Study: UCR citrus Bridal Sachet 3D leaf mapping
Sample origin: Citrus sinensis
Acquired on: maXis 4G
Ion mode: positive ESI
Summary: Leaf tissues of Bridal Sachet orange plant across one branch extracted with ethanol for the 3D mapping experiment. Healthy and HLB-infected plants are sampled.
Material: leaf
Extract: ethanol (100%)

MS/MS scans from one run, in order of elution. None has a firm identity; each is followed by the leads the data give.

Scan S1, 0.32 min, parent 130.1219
# main peaks
84.0800 [C5H10N+ (loss of C2H6O)]	130.1220 [precursor]
# other peaks
84.0424	85.0639 [C5H9O+ (loss of C2H7N)]	86.0958	112.0729	112.0869	112.1110	118.0543
Ion C7H16NO+, likely [M+H]+ of C7H15NO; structure open. Confidence 0.85.

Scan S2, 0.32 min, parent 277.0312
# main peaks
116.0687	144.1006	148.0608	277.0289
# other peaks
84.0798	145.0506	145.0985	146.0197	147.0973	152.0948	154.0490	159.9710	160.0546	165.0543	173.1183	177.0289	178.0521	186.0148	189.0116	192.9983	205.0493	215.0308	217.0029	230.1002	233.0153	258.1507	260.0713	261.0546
By mass alone: 116.0687 C5H10NO2+. No confident formula. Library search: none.

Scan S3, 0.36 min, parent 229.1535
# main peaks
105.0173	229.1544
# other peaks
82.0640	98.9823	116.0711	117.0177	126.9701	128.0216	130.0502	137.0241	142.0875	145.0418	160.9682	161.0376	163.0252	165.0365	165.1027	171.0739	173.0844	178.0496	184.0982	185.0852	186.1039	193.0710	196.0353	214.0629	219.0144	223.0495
By mass alone: 116.0711 C5H10NO2+. No confident formula. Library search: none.

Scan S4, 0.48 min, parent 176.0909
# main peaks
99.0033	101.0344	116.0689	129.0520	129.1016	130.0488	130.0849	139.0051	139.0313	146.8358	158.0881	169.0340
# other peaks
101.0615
Precursor loses CH2O2 to 130.0849, C2H6O to 130.0488, C2H4O2 to 116.0689. By mass alone: 116.0689 C5H10NO2+. No confident formula. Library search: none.

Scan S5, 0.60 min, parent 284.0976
# main peaks
145.0499	152.0549
# other peaks
87.0045	89.1068	97.0276	107.0682	110.0374	113.0817 [C4H9N4+ (loss of C6H5NO5)]	117.0544 [C5H9O3+ (loss of C5H5N5O2)]	139.1123	141.1021	149.0121	150.0840	152.0283	153.0380	153.0598	163.0605	166.0454	179.0640	182.0652 [C6H8N5O2+ (loss of C4H6O3)]	192.9881	196.0628	203.0564 [C9H7N4O2+ (loss of CH7NO3)]	224.0686	245.0250	247.9741	259.0143	265.1491
[M+H]+ of C10H13N5O5; probably Guanosine, Nc1nc2c(ncn2C2OC(CO)C(O)C2O)c(=O)[nH]1 or a near isomer. Confidence 0.80.
Ranked candidates for C10H13N5O5 [M+H]+: Guanosine, Nc1nc2c(ncn2C2OC(CO)C(O)C2O)c(=O)[nH]1 (0.18) | Crotonoside, Nc1nc(O)nc2c1ncn2C1OC(CO)C(O)C1O (0.06) | Nc1nc2c(ncn2CC2OC(O)C(O)C2O)c(=O)[nH]1 (0.05) | not listed (0.71)

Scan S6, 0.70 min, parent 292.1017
# main peaks
188.0901 [C8H14NO4+ (loss of C3H4O4)]	232.0903	274.0898 [C11H16NO7+ (loss of H2O)]
# other peaks
83.0498 [C5H7O+]	86.0244 [C3H4NO2+]	100.0769 [C5H10NO+ (loss of C6H8O7)]	101.0614	110.0559	125.0178	128.0610	129.0539 [C6H9O3+ (loss of C5H9NO5)]	142.0856 [C7H12NO2+ (loss of C4H6O6)]	143.0948	146.0779	158.1268	168.0591	207.0515	214.0730	220.9745	223.0351	229.0676 [C10H13O6+ (loss of CH5NO2)]	243.0628	256.0858	256.9873	262.8559	275.0919	276.9115	292.0977
Ion C11H18NO8+, likely [M+H]+ of C11H17NO8; structure open. Confidence 0.82.
Ranked candidates: 5-N-Acetyl-2-deoxy-2,3-didehydro-neuraminic acid, CC(=O)NC1C(O)C=C(C(=O)O)OC1C(O)C(O)CO as [M+H]+ (0.32) | N-acetylneuraminate, CC(=O)NC1C(O)CC(O)(C(=O)O)OC1C(O)C(O)CO as [M+H-H2O]+ (0.07) | not listed (0.61)

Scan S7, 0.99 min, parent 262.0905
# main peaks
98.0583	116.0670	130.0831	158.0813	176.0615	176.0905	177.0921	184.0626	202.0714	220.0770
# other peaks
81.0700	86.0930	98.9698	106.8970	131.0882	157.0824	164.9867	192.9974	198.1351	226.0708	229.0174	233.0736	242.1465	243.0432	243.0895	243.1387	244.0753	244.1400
Precursor loses C3H2O3 to 176.0905. By mass alone: 81.0700 C6H9+. No confident formula. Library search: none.

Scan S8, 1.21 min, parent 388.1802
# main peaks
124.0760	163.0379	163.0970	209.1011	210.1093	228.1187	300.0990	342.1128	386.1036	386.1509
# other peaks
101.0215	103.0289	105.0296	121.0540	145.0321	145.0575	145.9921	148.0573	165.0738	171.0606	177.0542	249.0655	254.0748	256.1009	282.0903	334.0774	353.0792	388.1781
No confident formula. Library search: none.

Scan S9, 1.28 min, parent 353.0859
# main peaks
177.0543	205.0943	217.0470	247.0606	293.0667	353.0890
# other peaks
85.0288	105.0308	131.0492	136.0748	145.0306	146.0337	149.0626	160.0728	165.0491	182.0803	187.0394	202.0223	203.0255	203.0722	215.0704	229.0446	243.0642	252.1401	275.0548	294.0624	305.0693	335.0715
Precursor loses C6H8O6 to 177.0543. By mass alone: 85.0288 C4H5O2+. Formula candidates: C10H18N4O8P+ 0.24. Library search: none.

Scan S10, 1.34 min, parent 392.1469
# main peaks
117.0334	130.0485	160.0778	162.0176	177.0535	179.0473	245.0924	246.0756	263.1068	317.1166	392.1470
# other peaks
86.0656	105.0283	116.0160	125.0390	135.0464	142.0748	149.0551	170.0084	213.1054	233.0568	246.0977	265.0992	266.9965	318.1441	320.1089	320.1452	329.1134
Precursor loses C2H5NO2 to 317.1166. By mass alone: 170.0084 C6H4NO5+. Formula candidates: C15H26N3O7S+ 0.08. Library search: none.

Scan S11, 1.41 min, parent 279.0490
# main peaks
105.0322 [C7H5O+ (loss of C6H6O6)]	106.0374
# other peaks
115.0460	121.0853	133.0257	135.0748	144.1055	149.0123	152.0672	172.0682	174.0546	176.0676	176.1088	187.0320	206.0813	206.1239	214.0974	222.0766	233.1051	236.1116	236.9977	258.0733	262.0329	262.1224	263.0905	267.1155	277.1170	279.0479 [precursor]
Tentative composition C13H11O7+. Another ion of the same compound would help confirm this. Confidence 0.69.

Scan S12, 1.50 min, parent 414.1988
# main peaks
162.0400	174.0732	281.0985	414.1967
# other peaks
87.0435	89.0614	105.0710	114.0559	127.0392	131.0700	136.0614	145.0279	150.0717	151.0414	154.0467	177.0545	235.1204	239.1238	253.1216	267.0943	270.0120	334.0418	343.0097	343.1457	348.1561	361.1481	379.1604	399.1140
Precursor loses H2O + NH3 to 379.1604. By mass alone: 114.0559 C5H8NO2+, 87.0435 C4H7O2+. No confident formula. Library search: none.

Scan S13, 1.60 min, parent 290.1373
# main peaks
172.0746 [C11H10NO+ (loss of C5H10O3)]	202.0837 [C12H12NO2+ (loss of C4H8O2)]	230.1176 [C14H16NO2+ (loss of C2H4O2)]	272.1256 [C16H18NO3+ (loss of H2O)]	290.1370 [precursor]
# other peaks
114.9617	144.0811 [C10H10N+ (loss of C6H10O4)]	159.0684	166.0683	177.0070	190.0876	190.9837	200.0712 [C12H10NO2+ (loss of C4H10O2)]	201.0593	203.0897	204.9988	216.1039	229.1824	230.9854	231.1277	232.0954 [C13H14NO3+ (loss of C3H6O)]	233.0876	235.1128	244.1302 [C15H18NO2+ (loss of CH2O2)]	247.1492	268.0032	285.0192	288.1292
Ion C16H20NO4+, likely [M+H]+ of C16H19NO4; structure open. This scan alone may not settle the call. Confidence 0.77.
Ranked candidates for C16H19NO4 [M+H]+: OC1CCC2N3CCC2(c2cc4c(cc2C3)OCO4)C1O (0.17) | not listed (0.83)

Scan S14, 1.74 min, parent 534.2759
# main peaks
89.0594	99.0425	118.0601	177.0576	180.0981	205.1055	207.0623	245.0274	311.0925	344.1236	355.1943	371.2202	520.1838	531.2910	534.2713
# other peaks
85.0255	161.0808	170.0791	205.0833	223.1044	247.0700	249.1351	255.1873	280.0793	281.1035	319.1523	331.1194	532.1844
By mass alone: 89.0594 C4H9O2+. Often a marker: 89.0594 (polyethylene glycol unit); isomers are possible. No confident formula. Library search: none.

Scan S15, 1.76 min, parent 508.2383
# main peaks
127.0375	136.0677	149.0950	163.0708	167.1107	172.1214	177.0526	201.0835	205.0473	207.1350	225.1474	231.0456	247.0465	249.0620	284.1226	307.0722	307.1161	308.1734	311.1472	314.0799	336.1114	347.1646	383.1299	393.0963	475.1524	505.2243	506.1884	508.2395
Tentative composition C22H38NO12+.
